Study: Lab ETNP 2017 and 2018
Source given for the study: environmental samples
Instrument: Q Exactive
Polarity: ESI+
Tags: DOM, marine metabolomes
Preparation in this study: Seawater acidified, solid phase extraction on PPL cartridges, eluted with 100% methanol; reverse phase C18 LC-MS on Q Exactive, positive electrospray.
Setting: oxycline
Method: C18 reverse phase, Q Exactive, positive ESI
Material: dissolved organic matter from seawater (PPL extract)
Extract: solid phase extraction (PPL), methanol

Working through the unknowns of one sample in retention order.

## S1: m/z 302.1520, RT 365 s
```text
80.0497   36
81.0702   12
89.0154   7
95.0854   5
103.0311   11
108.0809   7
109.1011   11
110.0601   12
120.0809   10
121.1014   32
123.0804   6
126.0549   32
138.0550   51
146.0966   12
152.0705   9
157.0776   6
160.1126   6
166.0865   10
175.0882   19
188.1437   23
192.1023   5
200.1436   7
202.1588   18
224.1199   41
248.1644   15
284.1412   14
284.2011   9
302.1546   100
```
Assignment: Mass differences fit H2O to 284.1412. Candidate ion formulas, none certain: C14H25NO4P+, score 0.66. Top candidate: [M+H]+ of C14H24NO4P. Assuming C14H25NO4P+: main product ions: 284.1412 C14H23NO3P+, 202.1588 C14H20N+, 200.1436 C14H18N+, 188.1437 C13H18N+, 160.1126 C11H14N+, 146.0966 C10H12N+, 123.0804 C8H11O+, 121.1014 C9H13+, 120.0809 C8H10N+, 110.0601 C6H8NO+, 109.1011 C8H13+, 108.0809 C7H10N+, 95.0854 C7H11+, 81.0702 C6H9+, 80.0497 C5H6N+.

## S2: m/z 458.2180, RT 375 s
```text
88.8824   3
93.0703   3 [C7H9+]
178.0498   10 [C9H8NO3+]
206.0452   7 [C10H8NO4+]
222.0407   31 [C10H8NO5+]
264.0482   4
278.0651   9 [C13H12NO6+]
303.0754   7
368.2233   7 [C23H30NO3+ loss of C2H2O4]
396.2176   10 [C24H30NO4+ loss of CH2O3]
414.2281   7 [C24H32NO5+ loss of CO2]
440.2080   79 [C25H30NO6+ loss of H2O]
440.2707   7
458.2183   100 [C25H32NO7+ precursor]
```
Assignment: C25H32NO7+; most likely C25H31NO7 as [M+H]+. No structure assigned.
Possible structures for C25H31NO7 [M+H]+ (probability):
  Thallusin, CC1(C)CCCC2(C)C1CCC1(C)OC(C(=O)O)=C(c3ccc(C(=O)O)nc3C(=O)O)CC12: 34%
  none of these: 66%

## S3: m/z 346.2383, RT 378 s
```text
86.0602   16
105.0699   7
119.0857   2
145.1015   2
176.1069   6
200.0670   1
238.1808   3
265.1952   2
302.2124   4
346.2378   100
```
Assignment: Candidate ion formulas, none certain: C21H32NO3+, score 0.84. Top candidate: [M+H]+ of C21H31NO3. Assuming C21H32NO3+: assigned ions: 302.2124 C19H28NO2+, 265.1952 C20H25+, 238.1808 C14H24NO2+, 176.1069 C11H14NO+, 145.1015 C11H13+, 119.0857 C9H11+, 105.0699 C8H9+, 86.0602 C4H8NO+.

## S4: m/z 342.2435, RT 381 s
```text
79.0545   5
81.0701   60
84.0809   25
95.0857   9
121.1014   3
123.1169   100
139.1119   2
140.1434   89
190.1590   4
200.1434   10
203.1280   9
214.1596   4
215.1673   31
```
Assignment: Candidate ion formulas, none certain: C22H32NO2+, score 0.75. Assuming C22H32NO2+: main product ions: 200.1434 C14H18N+, 140.1434 C9H18N+, 123.1169 C9H15+, 95.0857 C7H11+, 84.0809 C5H10N+, 81.0701 C6H9+, 79.0545 C6H7+.

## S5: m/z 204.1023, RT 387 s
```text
139.9818   2
160.0762   2 [C10H10NO+ loss of C2H4O]
161.0836   12 [C10H11NO+•]
176.1071   12 [C11H14NO+ loss of CO]
189.0784   3 [C11H11NO2+•]
204.1022   100 [C12H14NO2+ precursor]
```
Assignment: C12H14NO2+; most likely C12H13NO2 as [M+H]+. No structure assigned.

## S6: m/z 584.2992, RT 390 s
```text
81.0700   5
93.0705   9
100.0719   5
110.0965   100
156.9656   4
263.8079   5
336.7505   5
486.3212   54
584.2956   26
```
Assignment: Mass differences fit H3PO4 to 486.3212. By mass alone: 110.0965 C7H12N+, 93.0705 C7H9+, 81.0700 C6H9+. Candidate ion formulas, none certain: C29H47NO9P+, score 0.49.

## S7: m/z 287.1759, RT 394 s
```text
79.0546   2
81.0701   11 [C6H9+]
95.0856   10 [C7H11+]
99.0807   2
105.0701   1
123.0806   4 [C8H11O+]
147.0918   99 [C9H11N2+]
255.1134   2
287.1756   100 [C17H23N2O2+ precursor]
```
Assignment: C17H23N2O2+; most likely C17H22N2O2 as [M+H]+. No structure assigned.

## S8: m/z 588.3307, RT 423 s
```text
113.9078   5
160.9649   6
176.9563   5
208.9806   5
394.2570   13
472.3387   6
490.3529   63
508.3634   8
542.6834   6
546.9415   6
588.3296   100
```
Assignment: Mass differences fit HPO3 to 508.3634, H3PO4 to 490.3529.

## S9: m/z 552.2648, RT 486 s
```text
87.0442   47 [C4H7O2+]
105.0548   11 [C4H9O3+]
155.0704   100 [C8H11O3+]
173.0812   23 [C8H13O4+]
177.9406   3
191.0916   8 [C8H15O5+]
239.0681   3
241.1073   9 [C12H17O5+]
259.1178   18 [C12H19O6+]
277.1274   4 [C12H21O7+]
335.3376   3
345.1542   5 [C16H25O8+]
```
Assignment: [M+NH4]+ of C24H38O13, probably CC(O)CC(=O)OC(C)CC(=O)OC(C)CC(=O)OC(C)CC(=O)OC(C)CC(=O)OC(C)CC(=O)O. Likely class: Carboxylic acids and derivatives.
Possible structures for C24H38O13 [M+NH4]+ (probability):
  CC(O)CC(=O)OC(C)CC(=O)OC(C)CC(=O)OC(C)CC(=O)OC(C)CC(=O)OC(C)CC(=O)O: 76%
  none of these: 24%

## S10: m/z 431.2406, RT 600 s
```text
81.0701   7 [C6H9+]
95.0858   6 [C7H11+]
105.1241   6
107.0854   9 [C8H11+]
109.1009   8 [C8H13+]
135.1176   6 [C10H15+]
145.1013   7 [C11H13+]
147.1179   7
149.1334   6 [C11H17+]
199.1487   6 [C15H19+]
208.0242   10
267.2266   6
353.7399   7
364.9512   7
413.2301   39 [C23H34NaO5+ loss of H2O]
431.2401   100 [C23H36NaO6+ precursor]
```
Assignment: Tentative composition C23H36NaO6+.

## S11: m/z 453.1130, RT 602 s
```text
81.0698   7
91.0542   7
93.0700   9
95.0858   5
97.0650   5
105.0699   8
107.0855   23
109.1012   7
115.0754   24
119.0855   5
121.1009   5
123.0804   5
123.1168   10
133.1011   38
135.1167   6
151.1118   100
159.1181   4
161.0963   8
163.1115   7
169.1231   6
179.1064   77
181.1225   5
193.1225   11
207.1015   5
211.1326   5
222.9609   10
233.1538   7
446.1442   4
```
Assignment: By mass alone: 163.1115 C11H15O+, 151.1118 C10H15O+, 135.1167 C10H15+, 133.1011 C10H13+, 123.1168 C9H15+, 123.0804 C8H11O+, 115.0754 C6H11O2+, 109.1012 C8H13+, 107.0855 C8H11+, 105.0699 C8H9+, 95.0858 C7H11+, 93.0700 C7H9+, 91.0542 C7H7+, 81.0698 C6H9+. Candidate ion formulas, none certain: C19H21N2O11+, score 0.26; C15H27NaO12P+, score 0.12.
